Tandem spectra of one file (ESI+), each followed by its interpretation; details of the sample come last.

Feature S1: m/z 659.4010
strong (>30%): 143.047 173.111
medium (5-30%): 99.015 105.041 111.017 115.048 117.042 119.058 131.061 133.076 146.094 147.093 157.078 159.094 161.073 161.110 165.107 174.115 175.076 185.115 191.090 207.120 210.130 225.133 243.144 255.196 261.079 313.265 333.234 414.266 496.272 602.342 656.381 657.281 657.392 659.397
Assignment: Low-mass fragments fit 133.076 C8H9N2+, 131.061 C8H7N2+. No confident formula. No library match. Retention time: 261 s.

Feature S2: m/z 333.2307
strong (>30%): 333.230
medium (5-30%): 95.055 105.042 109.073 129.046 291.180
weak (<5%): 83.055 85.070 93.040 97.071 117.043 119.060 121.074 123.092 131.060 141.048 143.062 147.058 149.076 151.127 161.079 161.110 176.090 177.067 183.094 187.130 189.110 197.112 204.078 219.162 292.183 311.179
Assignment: Low-mass fragments fit 131.060 C8H7N2+, 123.092 C7H11N2+, 119.060 C7H7N2+. No confident formula. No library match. Retention time: 259 s.

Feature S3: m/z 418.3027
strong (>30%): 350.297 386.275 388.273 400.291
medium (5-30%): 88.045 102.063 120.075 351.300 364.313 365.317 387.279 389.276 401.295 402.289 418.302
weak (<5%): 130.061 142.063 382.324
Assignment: Neutral losses: H2O to 400.291, CH4O to 386.275. No confident formula. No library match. Retention time: 262 s.

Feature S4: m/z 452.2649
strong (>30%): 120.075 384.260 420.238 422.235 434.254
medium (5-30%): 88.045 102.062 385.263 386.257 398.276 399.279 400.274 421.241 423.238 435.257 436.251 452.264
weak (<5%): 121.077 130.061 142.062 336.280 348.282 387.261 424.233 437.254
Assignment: Neutral losses: H2O to 434.254, CH4O to 420.238. No confident formula. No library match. Retention time: 276 s.

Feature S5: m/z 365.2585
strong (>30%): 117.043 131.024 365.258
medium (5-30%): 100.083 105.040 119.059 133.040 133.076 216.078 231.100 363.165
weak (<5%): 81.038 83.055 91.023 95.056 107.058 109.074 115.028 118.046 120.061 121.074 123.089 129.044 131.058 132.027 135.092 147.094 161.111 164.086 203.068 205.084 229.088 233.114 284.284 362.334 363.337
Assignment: Low-mass fragments fit 135.092 C8H11N2+, 133.076 C8H9N2+. No confident formula. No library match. Retention time: 258 s.

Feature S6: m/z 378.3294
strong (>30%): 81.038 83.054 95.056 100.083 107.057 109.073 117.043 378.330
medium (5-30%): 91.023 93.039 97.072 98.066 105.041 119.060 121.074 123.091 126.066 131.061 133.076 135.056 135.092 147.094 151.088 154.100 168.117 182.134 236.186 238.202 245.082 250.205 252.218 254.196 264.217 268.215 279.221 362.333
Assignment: Low-mass fragments fit 135.092 C8H11N2+, 133.076 C8H9N2+, 126.066 C5H8N3O+, 119.060 C7H7N2+. No confident formula. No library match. Retention time: 247 s.

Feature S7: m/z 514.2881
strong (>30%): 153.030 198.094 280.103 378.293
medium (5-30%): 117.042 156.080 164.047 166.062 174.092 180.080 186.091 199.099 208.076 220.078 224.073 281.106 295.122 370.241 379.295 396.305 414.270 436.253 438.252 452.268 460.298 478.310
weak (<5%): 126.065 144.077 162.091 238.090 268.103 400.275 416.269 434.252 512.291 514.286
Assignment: Neutral losses: HCl to 478.310. Low-mass fragments fit 153.030 C6H5N2O3+. No confident formula. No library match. Retention time: 245 s.

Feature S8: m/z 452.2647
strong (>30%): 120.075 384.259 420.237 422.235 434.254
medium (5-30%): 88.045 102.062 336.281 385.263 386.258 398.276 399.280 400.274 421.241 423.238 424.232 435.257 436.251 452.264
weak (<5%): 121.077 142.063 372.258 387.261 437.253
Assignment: Neutral losses: H2O to 434.254, CH4O to 420.237. No confident formula. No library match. Retention time: 274 s.

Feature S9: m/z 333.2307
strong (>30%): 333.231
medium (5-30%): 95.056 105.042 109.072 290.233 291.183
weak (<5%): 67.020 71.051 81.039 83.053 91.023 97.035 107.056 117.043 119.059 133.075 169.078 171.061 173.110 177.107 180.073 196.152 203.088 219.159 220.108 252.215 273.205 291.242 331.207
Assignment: Neutral losses: C3H6 to 291.183. Low-mass fragments fit 133.075 C8H9N2+. No confident formula. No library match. Retention time: 262 s.

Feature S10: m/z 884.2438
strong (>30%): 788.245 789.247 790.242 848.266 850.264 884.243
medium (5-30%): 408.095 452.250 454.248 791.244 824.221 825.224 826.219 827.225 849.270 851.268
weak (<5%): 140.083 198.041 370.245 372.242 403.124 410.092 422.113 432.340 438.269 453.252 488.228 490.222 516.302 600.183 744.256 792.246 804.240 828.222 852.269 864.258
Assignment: Neutral losses: HCl to 848.266, C2H4O2 to 824.221. No confident formula. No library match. Retention time: 239 s.

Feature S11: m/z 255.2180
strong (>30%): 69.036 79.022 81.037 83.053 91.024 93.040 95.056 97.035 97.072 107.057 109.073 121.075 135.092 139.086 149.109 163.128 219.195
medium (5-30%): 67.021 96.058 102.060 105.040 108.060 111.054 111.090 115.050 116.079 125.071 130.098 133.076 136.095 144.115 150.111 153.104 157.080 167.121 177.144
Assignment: Low-mass fragments fit 139.086 C7H11N2O+, 125.071 C6H9N2O+. No confident formula. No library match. Retention time: 258 s.

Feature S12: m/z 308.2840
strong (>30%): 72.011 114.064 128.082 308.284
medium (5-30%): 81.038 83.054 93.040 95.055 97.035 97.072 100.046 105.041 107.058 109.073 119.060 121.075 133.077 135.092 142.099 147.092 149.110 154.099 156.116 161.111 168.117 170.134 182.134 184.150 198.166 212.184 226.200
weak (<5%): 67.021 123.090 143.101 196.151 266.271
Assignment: No confident formula. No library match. Retention time: 273 s.

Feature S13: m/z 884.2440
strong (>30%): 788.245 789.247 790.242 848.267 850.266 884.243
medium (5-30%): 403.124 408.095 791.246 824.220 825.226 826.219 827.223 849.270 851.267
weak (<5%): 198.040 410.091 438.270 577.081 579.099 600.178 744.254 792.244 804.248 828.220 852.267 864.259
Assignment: Neutral losses: HCl to 848.267, C2H4O2 to 824.220. No confident formula. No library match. Retention time: 236 s.

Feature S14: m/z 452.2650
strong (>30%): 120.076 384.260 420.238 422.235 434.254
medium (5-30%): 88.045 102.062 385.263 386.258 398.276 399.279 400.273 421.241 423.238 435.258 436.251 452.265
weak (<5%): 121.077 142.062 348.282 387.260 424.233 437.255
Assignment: Neutral losses: H2O to 434.254, CH4O to 420.238. No confident formula. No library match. Retention time: 278 s.

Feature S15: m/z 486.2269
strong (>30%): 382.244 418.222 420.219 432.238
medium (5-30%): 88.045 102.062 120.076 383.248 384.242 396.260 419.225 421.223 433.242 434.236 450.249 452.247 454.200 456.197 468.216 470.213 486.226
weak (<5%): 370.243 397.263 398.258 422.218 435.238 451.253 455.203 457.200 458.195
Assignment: Neutral losses: CH4O to 454.200, HCl to 450.249. No confident formula. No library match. Retention time: 251 s.

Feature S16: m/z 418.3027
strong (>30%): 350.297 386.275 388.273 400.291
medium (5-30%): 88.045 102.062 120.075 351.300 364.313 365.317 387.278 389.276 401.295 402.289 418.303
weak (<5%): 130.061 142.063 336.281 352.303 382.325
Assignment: Neutral losses: H2O to 400.291, CH4O to 386.275. No confident formula. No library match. Retention time: 264 s.

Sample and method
Sample origin: Moorena bouillonii
MS platform: impact HD
This injection: extract: dichloromethane-methanol (2:1); shrimp association: shrimp; latitude and longitude as deposited: 13.65 N, 144.85 E; material: cyanobacterial biomass; setting: Guam
Data set: Moorena bouillonii extracts
MassIVE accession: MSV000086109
